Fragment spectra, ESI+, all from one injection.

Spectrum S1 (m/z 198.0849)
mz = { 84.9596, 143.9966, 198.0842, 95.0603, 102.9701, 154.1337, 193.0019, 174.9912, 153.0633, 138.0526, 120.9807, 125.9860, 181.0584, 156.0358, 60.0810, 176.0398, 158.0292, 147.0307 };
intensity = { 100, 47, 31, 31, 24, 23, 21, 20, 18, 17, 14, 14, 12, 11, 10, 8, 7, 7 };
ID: Tentative composition C6H13N3NaO3+. A better scan would help confirm this. Some main peaks are unassigned, so the spectrum may be mixed. Retention time: 18 s.

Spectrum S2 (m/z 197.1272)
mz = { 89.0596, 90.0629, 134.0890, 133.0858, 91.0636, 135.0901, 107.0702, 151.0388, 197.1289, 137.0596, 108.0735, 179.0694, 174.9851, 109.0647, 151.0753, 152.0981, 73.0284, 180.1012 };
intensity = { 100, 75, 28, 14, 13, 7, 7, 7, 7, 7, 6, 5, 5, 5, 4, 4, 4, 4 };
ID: Low-mass fragments fit 137.0596 C8H9O2+, 89.0596 C4H9O2+. Retention time: 35 s.

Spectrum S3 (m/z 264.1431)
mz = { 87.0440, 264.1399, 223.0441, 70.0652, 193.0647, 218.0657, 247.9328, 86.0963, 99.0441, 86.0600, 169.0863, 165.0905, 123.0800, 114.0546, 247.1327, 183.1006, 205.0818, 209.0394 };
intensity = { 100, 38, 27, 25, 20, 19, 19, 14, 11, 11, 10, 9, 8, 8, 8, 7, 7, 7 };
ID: Candidate ion formulas, none certain: C11H22NO6+ (57% of fragment height). Low-mass fragments fit 123.0800 C8H11O+, 114.0546 C5H8NO2+, 99.0441 C5H7O2+, 87.0440 C4H7O2+, 86.0963 C5H12N+, 86.0600 C4H8NO+, 70.0652 C4H8N+. Retention time: 52 s.

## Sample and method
Source given for the study: built environment
Acquired on: Q Exactive
Preparation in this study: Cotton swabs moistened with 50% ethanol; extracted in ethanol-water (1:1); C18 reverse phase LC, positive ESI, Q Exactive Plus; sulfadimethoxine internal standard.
Run details: method: C18 positive ESI Q Exactive Plus; setting: research building; extract: 50% ethanol; surface location: floor_by_exit; material: linoleum surface swab
Dataset: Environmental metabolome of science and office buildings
Keywords: built environment
